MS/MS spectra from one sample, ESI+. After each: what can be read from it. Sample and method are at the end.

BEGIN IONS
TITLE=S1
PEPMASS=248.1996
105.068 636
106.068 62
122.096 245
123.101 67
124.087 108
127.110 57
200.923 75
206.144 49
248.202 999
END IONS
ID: Ranked ion formulas (unconfirmed): C16H26NO+, score 0.81. Top candidate: [M+H]+ of C16H25NO. Assuming C16H26NO+: assigned ions: 127.110 C8H15O+, 122.096 C8H12N+, 105.068 C8H9+. RT 330 s.

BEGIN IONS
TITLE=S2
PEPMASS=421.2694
83.084 103 C6H11+
85.100 57 C6H13+
89.059 54
95.083 192 C7H11+
97.097 166
98.987 118
99.114 61
119.087 48
129.024 66
133.082 74
137.047 63
137.130 63
151.154 65
152.995 50
153.040 70
155.009 999 C3H8O5P+
156.988 59 C2H6O6P+
173.017 72
175.146 59 C13H19+
180.986 140
183.118 74
199.149 54
213.072 54
239.145 89
249.270 57
267.262 388
279.202 50
378.246 66
END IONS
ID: Ion formula probably C21H42O6P+. RT 404 s.
Candidates for C21H41O6P [M+H]+, with the chance of each: 0.32 CPA(18:0/0:0), CCCCCCCCCCCCCCCCCC(=O)OCC1COP(=O)(O)O1 | 0.03 CCCCCCCC=CCCCCCCCCC1OCC(COP(=O)(O)O)O1 | 0.65 something else

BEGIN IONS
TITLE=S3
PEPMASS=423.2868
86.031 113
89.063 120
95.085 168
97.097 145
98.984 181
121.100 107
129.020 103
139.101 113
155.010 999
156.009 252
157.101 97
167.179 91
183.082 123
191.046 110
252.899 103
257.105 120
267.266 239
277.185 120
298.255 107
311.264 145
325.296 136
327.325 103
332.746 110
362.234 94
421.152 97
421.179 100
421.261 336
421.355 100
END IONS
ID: Ion formula probably C21H44O6P+. RT 406 s.

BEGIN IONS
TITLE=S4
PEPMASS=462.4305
89.060 42
103.041 69
103.075 45 C5H11O2+
122.097 84
141.128 71
155.010 50
162.136 84
171.136 66 C10H19O2+
173.088 58
200.197 50
207.085 79
223.058 76
227.199 195 C14H27O2+
228.142 71
250.258 42
262.250 999 C18H32N+
280.265 47
311.295 63
339.325 74 C22H43O2+
342.347 61
343.209 69
444.417 63 C30H54NO+
445.386 47
445.423 45
446.376 66
459.407 55
462.430 427 precursor
END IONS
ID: A weak lead: Cer 30:2;O2, C30H57NO3, [M+H-H2O]+. Another ion of the same compound would help confirm this. RT 503 s.

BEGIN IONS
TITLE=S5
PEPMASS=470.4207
97.098 51
106.085 113 C4H12NO2+
134.085 59
135.115 53 C10H15+
147.113 51
194.182 55
226.211 91
232.045 81
238.247 73
247.127 55
250.252 690 C17H32N+
251.254 180
253.079 73
264.269 115
269.271 91
270.240 999 C16H32NO2+
271.247 222
275.246 55
288.257 200
293.278 53
326.286 75
354.297 87 C21H40NO3+
355.028 59
432.424 59
453.411 67
467.329 150
467.540 95
468.342 210
END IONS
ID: Ion formula probably C28H56NO4+. RT 514 s.

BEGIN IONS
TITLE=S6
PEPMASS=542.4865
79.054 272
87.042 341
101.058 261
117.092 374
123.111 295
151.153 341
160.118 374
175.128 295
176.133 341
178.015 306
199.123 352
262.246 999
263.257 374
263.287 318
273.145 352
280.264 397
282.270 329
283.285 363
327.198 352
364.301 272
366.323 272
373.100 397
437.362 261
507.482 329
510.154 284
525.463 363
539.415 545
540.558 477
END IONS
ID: Fragments with one fitting formula: 87.042 C4H7O2+, 79.054 C6H7+. RT 543 s.

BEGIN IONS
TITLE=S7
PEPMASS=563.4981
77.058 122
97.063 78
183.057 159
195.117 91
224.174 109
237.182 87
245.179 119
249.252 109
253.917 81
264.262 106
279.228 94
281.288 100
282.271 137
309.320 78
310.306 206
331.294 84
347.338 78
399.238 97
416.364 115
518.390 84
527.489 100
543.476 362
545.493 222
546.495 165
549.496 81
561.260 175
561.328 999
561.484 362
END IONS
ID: Fragments with one fitting formula: 77.058 C3H9O2+. RT 578 s.

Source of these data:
Organism: Homo sapiens
Instrument: maXis impact HD
Run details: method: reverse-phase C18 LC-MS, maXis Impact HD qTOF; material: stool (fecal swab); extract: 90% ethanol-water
Title: American Gut Phase 1 - Metabolomics
Tags: human, stool, fecal, metabolome
